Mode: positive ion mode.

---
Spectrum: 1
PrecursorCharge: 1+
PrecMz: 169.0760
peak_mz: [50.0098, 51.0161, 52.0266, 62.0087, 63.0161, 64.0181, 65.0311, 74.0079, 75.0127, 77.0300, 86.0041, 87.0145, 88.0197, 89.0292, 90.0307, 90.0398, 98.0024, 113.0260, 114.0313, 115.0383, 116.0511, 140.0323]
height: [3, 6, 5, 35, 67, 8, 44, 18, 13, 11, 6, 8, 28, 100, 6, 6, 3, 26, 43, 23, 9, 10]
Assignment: Composition C11H9N2+; not identified further. A better scan would help confirm this. Much of the strong signal is not assigned to this ion. tR 95 s.

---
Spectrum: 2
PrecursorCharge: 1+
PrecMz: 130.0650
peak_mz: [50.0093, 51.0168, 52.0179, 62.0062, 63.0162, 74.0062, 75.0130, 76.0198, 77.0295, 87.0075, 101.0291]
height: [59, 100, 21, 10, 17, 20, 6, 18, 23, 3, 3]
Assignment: Ion formula probably C9H8N+. Much of the strong signal is not assigned to this ion. tR 95 s.

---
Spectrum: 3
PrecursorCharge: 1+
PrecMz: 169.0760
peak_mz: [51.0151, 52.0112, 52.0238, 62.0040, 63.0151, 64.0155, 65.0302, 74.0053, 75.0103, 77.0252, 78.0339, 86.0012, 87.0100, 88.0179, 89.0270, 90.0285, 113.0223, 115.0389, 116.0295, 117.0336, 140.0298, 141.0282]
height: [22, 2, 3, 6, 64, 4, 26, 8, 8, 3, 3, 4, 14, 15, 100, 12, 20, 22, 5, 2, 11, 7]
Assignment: Composition C11H9N2+; not identified further. A better scan would help confirm this. Much of the strong signal is not assigned to this ion. tR 96 s.

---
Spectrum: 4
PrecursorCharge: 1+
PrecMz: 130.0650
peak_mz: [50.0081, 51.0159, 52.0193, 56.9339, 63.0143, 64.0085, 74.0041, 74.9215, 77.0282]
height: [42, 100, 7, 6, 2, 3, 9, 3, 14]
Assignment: Ion formula probably C9H8N+. Much of the strong signal is not assigned to this ion. tR 96 s.

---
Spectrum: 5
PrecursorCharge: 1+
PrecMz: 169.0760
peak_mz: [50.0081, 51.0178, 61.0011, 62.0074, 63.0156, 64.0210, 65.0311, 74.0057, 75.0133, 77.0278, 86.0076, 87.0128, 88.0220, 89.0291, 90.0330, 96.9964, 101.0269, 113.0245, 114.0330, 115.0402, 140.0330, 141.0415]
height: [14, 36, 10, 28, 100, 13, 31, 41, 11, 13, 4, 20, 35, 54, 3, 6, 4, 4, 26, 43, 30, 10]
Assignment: Composition C11H9N2+; not identified further. A better scan would help confirm this. Much of the strong signal is not assigned to this ion. tR 97 s.

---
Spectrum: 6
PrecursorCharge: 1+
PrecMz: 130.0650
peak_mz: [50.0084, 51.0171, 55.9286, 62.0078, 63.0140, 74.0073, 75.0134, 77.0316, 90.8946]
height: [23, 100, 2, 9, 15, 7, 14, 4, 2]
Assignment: Ion formula probably C9H8N+. Much of the strong signal is not assigned to this ion. tR 97 s.

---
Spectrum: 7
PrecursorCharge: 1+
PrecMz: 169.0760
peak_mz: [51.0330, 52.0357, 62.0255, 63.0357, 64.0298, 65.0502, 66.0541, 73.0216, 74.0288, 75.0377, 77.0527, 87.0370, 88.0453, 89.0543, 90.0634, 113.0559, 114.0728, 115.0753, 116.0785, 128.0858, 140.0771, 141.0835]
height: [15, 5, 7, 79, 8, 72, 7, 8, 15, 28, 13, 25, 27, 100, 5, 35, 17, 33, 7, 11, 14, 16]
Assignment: Composition C11H9N2+; not identified further. A better scan would help confirm this. Much of the strong signal is not assigned to this ion. tR 97 s.

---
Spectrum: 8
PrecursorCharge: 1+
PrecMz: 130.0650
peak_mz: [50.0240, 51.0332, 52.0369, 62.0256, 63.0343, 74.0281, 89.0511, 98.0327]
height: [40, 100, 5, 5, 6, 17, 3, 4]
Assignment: Composition C9H8N+; not identified further. A better scan would help confirm this. Much of the strong signal is not assigned to this ion. tR 97 s.

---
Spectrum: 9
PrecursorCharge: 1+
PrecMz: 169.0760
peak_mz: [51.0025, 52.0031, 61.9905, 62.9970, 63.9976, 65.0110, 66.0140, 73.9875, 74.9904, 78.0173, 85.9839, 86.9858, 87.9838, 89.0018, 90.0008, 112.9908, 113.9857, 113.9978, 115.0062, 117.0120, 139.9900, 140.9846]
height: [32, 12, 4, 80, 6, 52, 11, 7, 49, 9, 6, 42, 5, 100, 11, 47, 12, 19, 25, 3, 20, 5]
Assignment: Composition C11H9N2+; not identified further. A better scan would help confirm this. Much of the strong signal is not assigned to this ion. tR 98 s.

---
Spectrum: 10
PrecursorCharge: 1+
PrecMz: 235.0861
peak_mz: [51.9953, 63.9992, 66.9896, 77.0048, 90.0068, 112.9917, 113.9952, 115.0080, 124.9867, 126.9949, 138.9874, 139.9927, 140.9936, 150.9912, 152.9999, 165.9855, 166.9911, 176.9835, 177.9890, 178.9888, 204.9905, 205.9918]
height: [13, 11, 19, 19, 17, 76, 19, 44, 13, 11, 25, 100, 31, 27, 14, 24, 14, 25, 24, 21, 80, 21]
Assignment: Composition C15H11N2O+; not identified further. A better scan would help confirm this. Much of the strong signal is not assigned to this ion. tR 98 s.

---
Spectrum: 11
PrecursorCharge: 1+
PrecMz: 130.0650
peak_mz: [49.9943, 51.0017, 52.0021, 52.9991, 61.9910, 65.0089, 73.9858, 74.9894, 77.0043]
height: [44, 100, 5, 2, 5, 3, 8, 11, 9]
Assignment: Ion formula probably C9H8N+. Much of the strong signal is not assigned to this ion. tR 98 s.

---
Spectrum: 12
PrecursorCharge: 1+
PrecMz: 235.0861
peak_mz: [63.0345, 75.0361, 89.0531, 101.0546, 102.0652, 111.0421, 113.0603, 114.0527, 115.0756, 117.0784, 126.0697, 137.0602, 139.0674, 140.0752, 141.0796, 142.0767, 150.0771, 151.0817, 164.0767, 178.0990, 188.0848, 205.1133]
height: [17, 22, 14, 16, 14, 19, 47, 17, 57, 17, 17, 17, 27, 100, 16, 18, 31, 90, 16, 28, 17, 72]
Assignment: Composition C15H11N2O+; not identified further. A better scan would help confirm this. Much of the strong signal is not assigned to this ion. tR 98 s.

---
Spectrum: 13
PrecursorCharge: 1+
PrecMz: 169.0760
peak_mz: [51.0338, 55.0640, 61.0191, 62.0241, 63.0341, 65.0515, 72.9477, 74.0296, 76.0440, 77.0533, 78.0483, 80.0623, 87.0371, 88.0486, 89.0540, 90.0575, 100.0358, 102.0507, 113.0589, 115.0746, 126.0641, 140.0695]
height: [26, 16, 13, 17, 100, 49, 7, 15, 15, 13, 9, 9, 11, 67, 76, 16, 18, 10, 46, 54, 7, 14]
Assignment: Composition C11H9N2+; not identified further. A better scan would help confirm this. Much of the strong signal is not assigned to this ion. tR 98 s.

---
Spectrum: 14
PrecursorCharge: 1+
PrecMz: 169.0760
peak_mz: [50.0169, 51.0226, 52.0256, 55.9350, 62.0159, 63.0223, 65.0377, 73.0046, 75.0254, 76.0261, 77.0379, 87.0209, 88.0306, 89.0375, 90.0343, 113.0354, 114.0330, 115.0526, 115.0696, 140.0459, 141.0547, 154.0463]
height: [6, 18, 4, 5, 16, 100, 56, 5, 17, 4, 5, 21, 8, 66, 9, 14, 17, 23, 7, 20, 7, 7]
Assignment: [M+H]+ of C11H8N2; best candidate, uncertain: Norharman, c1ccc2c(c1)[nH]c1cnccc12. tR 99 s.
Peak assignments: 51.0226 C4H3+; 63.0223 C5H3+; 65.0377 C5H5+; 77.0379 C6H5+; 89.0375 C7H5+; 90.0343 C6H4N+; 115.0526 C9H7+
Structure candidates for C11H8N2 [M+H]+, most likely first: Norharman, c1ccc2c(c1)[nH]c1cnccc12: 0.52; C1=Cc2c[nH]c3cccc(c23)C=N1: 0.04; something else: 0.44

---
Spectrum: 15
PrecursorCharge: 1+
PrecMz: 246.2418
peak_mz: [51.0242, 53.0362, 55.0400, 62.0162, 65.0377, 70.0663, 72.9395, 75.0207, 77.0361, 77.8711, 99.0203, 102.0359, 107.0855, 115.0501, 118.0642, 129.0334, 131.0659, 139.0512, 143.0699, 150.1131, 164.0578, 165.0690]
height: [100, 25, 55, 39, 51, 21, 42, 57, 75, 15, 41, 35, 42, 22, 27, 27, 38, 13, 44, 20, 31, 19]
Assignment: Composition C14H32NO2+; not identified further. A better scan would help confirm this. Much of the strong signal is not assigned to this ion. tR 99 s.

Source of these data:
Species: Antarctic bacteria
MS platform: Agilent QTOF
Medium: M2
Project: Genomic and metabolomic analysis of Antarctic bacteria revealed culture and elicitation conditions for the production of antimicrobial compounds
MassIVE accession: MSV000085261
